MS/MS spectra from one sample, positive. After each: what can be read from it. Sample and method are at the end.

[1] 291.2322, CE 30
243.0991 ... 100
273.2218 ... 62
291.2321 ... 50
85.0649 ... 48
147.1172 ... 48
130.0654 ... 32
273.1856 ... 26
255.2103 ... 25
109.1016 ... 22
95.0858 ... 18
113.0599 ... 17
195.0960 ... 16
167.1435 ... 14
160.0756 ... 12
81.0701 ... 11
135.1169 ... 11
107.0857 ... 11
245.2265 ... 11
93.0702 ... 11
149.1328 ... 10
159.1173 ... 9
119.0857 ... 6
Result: Likely formula C19H30O2 ([M+H]+, ion C19H31O2+). Elutes at 0.9 min.
Peaks: m/z 81.0701 C6H9+; m/z 85.0649 C5H9O+; m/z 93.0702 C7H9+; m/z 95.0858 C7H11+; m/z 107.0857 C8H11+; m/z 109.1016 C8H13+; m/z 113.0599 C6H9O2+; m/z 119.0857 C9H11+; m/z 135.1169 C10H15+; m/z 147.1172 C11H15+; m/z 149.1328 C11H17+; m/z 159.1173 C12H15+; m/z 167.1435 C11H19O+; m/z 245.2265 C18H29+ loss of CH2O2; m/z 255.2103 C19H27+ loss of 2 H2O; m/z 273.2218 C19H29O+ loss of H2O; m/z 291.2321 C19H31O2+ (precursor)
Chance of each structure for C19H30O2 [M+H]+: androst-5-en-3beta,17beta-diol, CC12CCC(O)CC1=CCC1C2CCC2(C)C(O)CCC12: 0.15; none of these: 0.85

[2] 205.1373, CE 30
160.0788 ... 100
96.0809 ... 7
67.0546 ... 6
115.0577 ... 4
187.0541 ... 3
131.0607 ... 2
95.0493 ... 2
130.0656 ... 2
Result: Best ion formula, uncertain: C9H21N2OS+. Elutes at 1.2 min.
Peaks: m/z 67.0546 C5H7+; m/z 96.0809 C6H10N+; m/z 115.0577 C6H11S+ loss of C3H10N2O; m/z 160.0788 C7H14NOS+ loss of C2H7N

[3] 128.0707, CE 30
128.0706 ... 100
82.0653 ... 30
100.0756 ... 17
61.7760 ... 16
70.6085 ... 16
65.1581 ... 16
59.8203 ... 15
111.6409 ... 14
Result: The ion is C6H10NO2+. This scan alone may not settle the call. Elutes at 0.4 min.

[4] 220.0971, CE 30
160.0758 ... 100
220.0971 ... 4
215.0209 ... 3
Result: Best ion formula, uncertain: C12H14NO3+. Elutes at 1.0 min.
Peaks: m/z 160.0758 C10H10NO+ loss of C2H4O2; m/z 220.0971 C12H14NO3+ (precursor)

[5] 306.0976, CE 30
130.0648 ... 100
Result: The ion is C15H16NO6+. This ion alone may not settle the call. Elutes at 1.4 min.
Peaks: m/z 130.0648 C9H8N+

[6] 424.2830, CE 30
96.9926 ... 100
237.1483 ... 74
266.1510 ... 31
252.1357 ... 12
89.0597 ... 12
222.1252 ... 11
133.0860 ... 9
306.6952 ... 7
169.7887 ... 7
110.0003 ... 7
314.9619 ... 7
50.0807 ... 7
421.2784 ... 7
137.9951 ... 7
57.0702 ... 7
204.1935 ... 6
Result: Small ions: 133.0860 C6H13O3+, 89.0597 C4H9O2+, 57.0702 C4H9+. Formula candidates: C20H43NO6P+ (score 0.40, explains 51%). Elutes at 1.0 min.

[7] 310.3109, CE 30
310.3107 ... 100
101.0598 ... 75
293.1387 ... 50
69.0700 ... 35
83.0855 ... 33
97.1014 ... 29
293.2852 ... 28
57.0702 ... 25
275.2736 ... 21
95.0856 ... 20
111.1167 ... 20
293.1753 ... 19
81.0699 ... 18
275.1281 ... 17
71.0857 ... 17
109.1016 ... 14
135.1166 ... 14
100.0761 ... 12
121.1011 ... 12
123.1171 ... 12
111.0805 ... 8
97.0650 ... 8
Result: Best ion formula, uncertain: C20H40NO+. Elutes at 1.0 min.
Peaks: m/z 57.0702 C4H9+; m/z 69.0700 C5H9+; m/z 71.0857 C5H11+; m/z 81.0699 C6H9+; m/z 83.0855 C6H11+; m/z 95.0856 C7H11+; m/z 97.0650 C6H9O+; m/z 97.1014 C7H13+; m/z 100.0761 C5H10NO+; m/z 109.1016 C8H13+; m/z 111.0805 C7H11O+; m/z 111.1167 C8H15+; m/z 121.1011 C9H13+; m/z 123.1171 C9H15+; m/z 135.1166 C10H15+; m/z 275.2736 C20H35+ loss of H2O + NH3; m/z 310.3107 C20H40NO+ (precursor)

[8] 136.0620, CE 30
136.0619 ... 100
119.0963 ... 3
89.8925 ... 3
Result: The ion is C5H6N5+. This scan alone may not settle the call. Elutes at 0.8 min.

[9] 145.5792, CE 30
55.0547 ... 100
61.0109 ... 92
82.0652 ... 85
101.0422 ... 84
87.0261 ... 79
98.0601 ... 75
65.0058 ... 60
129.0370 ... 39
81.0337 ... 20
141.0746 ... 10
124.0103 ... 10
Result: Unassigned. The spectrum may be mixed. Elutes at 1.2 min.

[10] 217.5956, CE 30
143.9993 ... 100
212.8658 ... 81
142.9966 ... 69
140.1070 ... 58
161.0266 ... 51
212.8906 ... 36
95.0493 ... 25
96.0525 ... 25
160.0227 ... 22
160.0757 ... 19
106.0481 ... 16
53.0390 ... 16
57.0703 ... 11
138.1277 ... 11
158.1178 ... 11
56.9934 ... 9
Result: Unknown. Elutes at 1.3 min.

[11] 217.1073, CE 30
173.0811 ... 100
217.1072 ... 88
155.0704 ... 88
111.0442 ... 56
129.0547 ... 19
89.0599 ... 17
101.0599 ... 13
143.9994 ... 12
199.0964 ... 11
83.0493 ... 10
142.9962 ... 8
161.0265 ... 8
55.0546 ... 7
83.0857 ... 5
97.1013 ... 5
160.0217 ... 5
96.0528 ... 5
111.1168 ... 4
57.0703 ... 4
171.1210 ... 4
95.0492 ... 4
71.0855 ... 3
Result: Tentatively Lactone G (AA-DEG), O=C1CCCCC(=O)OCCOCCO1 (C10H16O5, [M+H]+). Elutes at 1.0 min.
Peaks: m/z 55.0546 C4H7+; m/z 57.0703 C4H9+; m/z 83.0493 C5H7O+; m/z 83.0857 C6H11+; m/z 89.0599 C4H9O2+; m/z 97.1013 C7H13+; m/z 101.0599 C5H9O2+; m/z 111.0442 C6H7O2+; m/z 111.1168 C8H15+; m/z 129.0547 C6H9O3+ loss of C4H8O2; m/z 155.0704 C8H11O3+ loss of C2H6O2; m/z 173.0811 C8H13O4+ loss of C2H4O; m/z 199.0964 C10H15O4+ loss of H2O; m/z 217.1072 C10H17O5+ (precursor)
Chance of each structure for C10H16O5 [M+H]+: Lactone G (AA-DEG), O=C1CCCCC(=O)OCCOCCO1: 0.61; none of these: 0.39

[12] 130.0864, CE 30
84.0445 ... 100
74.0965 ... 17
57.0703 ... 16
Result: Tentatively Pipecolic acid, O=C(O)C1CCCCN1 (C6H11NO2, [M+H]+). Likely class: Carboxylic acids and derivatives. The spectrum may be mixed. Elutes at 0.1 min.
Peaks: m/z 57.0703 C4H9+ loss of C2H3NO2; m/z 74.0965 C4H12N+ loss of C2O2; m/z 84.0445 C4H6NO+ loss of C2H6O
Chance of each structure for C6H11NO2 [M+H]+: Pipecolic acid, O=C(O)C1CCCCN1: 0.62; none of these: 0.38

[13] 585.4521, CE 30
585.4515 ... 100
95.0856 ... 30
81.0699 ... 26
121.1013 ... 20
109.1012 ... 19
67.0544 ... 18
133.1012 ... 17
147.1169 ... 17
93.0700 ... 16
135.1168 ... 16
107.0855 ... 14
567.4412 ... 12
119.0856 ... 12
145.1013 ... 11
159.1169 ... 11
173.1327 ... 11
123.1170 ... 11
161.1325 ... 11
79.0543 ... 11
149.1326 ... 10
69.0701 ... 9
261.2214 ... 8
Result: Best ion formula, uncertain: C37H61O5+. Elutes at 1.3 min.
Peaks: m/z 67.0544 C5H7+; m/z 69.0701 C5H9+; m/z 79.0543 C6H7+; m/z 81.0699 C6H9+; m/z 93.0700 C7H9+; m/z 95.0856 C7H11+; m/z 107.0855 C8H11+; m/z 109.1012 C8H13+; m/z 119.0856 C9H11+; m/z 121.1013 C9H13+; m/z 123.1170 C9H15+; m/z 133.1012 C10H13+; m/z 135.1168 C10H15+; m/z 145.1013 C11H13+; m/z 147.1169 C11H15+; m/z 149.1326 C11H17+; m/z 159.1169 C12H15+; m/z 161.1325 C12H17+; m/z 173.1327 C13H17+; m/z 261.2214 C18H29O+; m/z 567.4412 C37H59O4+ loss of H2O; m/z 585.4515 C37H61O5+ (precursor)

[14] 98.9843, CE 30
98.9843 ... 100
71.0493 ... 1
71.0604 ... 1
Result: The ion is H4O4P+. Possibly formed in the source. Elutes at 0.9 min.

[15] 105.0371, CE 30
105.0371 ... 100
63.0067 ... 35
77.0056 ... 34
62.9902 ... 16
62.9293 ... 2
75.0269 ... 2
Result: Best ion formula, uncertain: C4H9OS+. Possibly formed in the source. Elutes at 1.1 min.
Peaks: m/z 62.9902 CH3OS+ loss of C3H6; m/z 75.0269 C3H7S+ loss of CH2O; m/z 77.0056 C2H5OS+ loss of C2H4; m/z 105.0371 C4H9OS+ (precursor)

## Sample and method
Sample origin: Arabidopsis thaliana
Instrument: Thermo Q Exactive HF hybrid Orbitrap
Material: plant tissue
Method: HILIC amide, positive mode
Project: Arabidopsis Nit1 knockout metabolomics
